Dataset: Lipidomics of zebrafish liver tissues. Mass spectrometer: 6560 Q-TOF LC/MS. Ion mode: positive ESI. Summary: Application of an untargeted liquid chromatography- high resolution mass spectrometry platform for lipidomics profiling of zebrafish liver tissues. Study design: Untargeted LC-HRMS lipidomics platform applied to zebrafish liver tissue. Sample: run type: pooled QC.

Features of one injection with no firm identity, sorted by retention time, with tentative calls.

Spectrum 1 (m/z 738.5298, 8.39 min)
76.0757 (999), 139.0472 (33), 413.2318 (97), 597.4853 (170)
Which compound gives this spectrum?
Ion formula probably C50H69NNaO2+. This scan alone may not settle the call.
Annotated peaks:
- m/z 597.4853 C40H64NNaO+•
- m/z 76.0757 C3H10NO+

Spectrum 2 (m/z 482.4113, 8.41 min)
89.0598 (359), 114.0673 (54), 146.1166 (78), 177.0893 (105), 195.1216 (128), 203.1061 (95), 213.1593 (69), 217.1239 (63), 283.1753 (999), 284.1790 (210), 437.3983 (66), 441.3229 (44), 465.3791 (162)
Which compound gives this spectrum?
Precursor loses NH3 to 465.3791. By mass alone: 89.0598 C4H9O2+. Commonly read as 89.0598 (polyethylene glycol unit), though other structures fit.

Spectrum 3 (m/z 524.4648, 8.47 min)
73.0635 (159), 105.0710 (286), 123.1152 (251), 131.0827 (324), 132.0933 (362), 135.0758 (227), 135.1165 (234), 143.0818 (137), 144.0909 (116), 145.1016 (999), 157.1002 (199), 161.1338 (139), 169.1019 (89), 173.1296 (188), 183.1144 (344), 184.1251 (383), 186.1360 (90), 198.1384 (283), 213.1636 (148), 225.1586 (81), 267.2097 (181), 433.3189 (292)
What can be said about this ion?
By mass alone: 169.1019 C13H13+, 145.1016 C11H13+, 135.1165 C10H15+.

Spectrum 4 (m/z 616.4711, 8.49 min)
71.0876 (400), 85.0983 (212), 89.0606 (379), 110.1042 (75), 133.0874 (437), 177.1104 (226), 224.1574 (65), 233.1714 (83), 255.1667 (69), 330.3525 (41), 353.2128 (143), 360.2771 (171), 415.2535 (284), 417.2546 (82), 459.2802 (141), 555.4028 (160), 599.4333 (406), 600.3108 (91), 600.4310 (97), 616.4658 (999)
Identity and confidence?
Ion formula probably C30H66NO11+. This scan alone may not settle the call.

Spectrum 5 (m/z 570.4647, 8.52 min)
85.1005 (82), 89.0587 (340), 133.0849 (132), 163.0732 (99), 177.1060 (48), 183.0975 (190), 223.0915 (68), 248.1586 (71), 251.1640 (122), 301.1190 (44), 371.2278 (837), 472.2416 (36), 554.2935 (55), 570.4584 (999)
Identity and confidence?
By mass alone: 89.0587 C4H9O2+, 85.1005 C6H13+. Commonly read as 89.0587 (polyethylene glycol unit), though other structures fit.

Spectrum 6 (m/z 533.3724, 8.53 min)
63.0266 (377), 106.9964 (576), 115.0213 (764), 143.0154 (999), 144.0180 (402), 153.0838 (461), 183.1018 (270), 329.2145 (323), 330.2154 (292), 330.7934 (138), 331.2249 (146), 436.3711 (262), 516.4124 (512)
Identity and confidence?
Ion formula probably C26H54NaO9+. This ion alone may not settle the call.

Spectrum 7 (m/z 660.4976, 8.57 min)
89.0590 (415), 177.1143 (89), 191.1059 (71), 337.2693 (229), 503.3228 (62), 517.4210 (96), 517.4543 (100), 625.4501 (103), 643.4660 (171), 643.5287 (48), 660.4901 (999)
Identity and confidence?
Ion formula probably C32H70NO12+. This scan alone may not settle the call.
Annotated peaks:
- m/z 660.4901 precursor
- m/z 643.4660 C32H67O12+
- m/z 625.4501 C32H65O11+
- m/z 191.1059 C12H15O2+
- m/z 177.1143 C11H15NO+•
- m/z 89.0590 C4H9O2+

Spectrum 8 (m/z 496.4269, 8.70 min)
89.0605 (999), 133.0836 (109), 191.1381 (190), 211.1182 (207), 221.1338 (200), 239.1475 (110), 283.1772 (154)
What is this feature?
Likely formula C26H54O7 ([M+NH4]+, ion C26H58NO7+).
Structure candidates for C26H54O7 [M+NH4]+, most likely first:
- 3,6,9,12,15,18-Hexaoxadotriacontan-1-ol, CCCCCCCCCCCCCCOCCOCCOCCOCCOCCOCCO: 0.30
- CCCCCCCCCCCCC(C)OCCOCCOCCOCCOCCOCCO (in silico): 0.07
- something else: 0.63
Annotated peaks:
- m/z 239.1475 C10H23O6+
- m/z 211.1182 C8H19O6+

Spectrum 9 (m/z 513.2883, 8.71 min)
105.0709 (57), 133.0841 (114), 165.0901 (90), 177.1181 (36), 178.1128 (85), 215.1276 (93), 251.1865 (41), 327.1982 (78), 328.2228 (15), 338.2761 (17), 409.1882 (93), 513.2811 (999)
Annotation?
Ion formula probably C28H42NaO7+. This ion alone may not settle the call.

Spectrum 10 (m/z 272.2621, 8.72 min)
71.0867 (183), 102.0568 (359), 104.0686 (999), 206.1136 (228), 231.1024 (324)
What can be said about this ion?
Ion formula probably C16H34NO2+. This scan alone may not settle the call.

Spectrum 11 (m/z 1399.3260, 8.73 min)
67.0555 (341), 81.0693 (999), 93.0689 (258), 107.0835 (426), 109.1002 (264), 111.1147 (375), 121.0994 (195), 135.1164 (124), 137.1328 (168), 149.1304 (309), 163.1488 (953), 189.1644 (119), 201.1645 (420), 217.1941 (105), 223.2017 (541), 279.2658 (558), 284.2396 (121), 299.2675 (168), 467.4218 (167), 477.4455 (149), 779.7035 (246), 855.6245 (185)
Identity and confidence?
By mass alone: 163.1488 C12H19+, 137.1328 C10H17+, 135.1164 C10H15+, 81.0693 C6H9+.

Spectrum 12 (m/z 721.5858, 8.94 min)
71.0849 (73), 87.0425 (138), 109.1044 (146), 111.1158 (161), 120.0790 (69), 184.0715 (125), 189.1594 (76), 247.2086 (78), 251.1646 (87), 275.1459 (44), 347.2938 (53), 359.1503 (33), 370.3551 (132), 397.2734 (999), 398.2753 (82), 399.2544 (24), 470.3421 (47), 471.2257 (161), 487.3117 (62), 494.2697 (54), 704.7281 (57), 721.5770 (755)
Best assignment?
By mass alone: 111.1158 C8H15+, 71.0849 C5H11+.

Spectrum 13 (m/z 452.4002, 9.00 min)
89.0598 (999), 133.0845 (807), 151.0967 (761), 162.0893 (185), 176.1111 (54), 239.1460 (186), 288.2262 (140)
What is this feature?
[M+NH4]+ of C24H50O6; a weak lead is CCCCCCCCCCCCCCOCCOCCOCCOCCOCCO or something close to it. Likely class: Organooxygen compounds.
Structure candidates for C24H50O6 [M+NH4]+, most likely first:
- CCCCCCCCCCCCCCOCCOCCOCCOCCOCCO: 0.32
- something else: 0.68
Annotated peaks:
- m/z 151.0967 C6H15O4+

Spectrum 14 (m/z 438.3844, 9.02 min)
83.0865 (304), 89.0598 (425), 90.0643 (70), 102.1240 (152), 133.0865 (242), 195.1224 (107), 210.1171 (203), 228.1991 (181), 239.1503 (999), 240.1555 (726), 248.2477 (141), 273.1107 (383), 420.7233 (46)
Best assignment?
By mass alone: 133.0865 C6H13O3+, 89.0598 C4H9O2+, 83.0865 C6H11+. Commonly read as 133.0865 (polyethylene glycol unit), 89.0598 (polyethylene glycol unit), though other structures fit.

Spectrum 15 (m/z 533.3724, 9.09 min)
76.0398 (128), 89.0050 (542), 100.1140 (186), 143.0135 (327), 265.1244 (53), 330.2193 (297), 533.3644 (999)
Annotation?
Ion formula probably C26H54NaO9+. This ion alone may not settle the call.

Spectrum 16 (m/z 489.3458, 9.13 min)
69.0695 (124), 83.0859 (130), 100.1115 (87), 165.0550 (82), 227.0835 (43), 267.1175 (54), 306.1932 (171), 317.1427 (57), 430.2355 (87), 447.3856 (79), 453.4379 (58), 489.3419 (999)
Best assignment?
Ion formula probably C24H50NaO8+. This ion alone may not settle the call.

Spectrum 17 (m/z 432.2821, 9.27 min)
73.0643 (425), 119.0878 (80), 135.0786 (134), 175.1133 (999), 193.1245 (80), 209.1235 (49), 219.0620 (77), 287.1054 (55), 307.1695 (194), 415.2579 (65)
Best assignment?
Unknown.

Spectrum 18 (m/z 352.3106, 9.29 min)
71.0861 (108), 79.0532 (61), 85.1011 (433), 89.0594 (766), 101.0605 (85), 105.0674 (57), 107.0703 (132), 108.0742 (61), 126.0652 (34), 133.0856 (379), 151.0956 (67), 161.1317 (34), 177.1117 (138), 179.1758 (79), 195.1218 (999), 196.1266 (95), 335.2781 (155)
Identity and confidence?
By mass alone: 107.0703 C4H11O3+, 101.0605 C5H9O2+, 89.0594 C4H9O2+, 85.1011 C6H13+, 71.0861 C5H11+. Commonly read as 89.0594 (polyethylene glycol unit), though other structures fit.

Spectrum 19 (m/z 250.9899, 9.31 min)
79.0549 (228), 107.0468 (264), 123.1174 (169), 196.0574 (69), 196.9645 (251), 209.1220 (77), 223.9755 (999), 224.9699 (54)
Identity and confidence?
Reads as inorganic or metal-containing ion.

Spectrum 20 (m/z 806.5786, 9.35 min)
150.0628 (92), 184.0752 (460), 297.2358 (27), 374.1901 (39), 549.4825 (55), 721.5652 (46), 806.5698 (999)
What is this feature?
Likely formula C46H80NO8P ([M+H]+, ion C46H81NO8P+). Likely class: Glycerophospholipids.
Annotated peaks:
- m/z 806.5698 precursor
- m/z 184.0752 C12H10NO+

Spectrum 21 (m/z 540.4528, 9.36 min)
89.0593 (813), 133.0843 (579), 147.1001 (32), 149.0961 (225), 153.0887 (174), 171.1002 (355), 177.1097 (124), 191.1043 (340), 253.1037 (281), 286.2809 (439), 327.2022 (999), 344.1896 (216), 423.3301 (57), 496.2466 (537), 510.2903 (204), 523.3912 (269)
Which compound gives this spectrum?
Ion formula probably C28H62NO8+. This scan alone may not settle the call.

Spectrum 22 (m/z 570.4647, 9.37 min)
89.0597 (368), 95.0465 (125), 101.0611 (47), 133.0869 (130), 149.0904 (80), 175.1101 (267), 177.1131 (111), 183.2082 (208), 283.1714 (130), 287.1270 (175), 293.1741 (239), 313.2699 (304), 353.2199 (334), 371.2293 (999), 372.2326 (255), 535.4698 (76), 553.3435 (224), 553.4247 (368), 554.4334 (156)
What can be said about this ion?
The ion is C29H64NO9+. This scan alone may not settle the call.
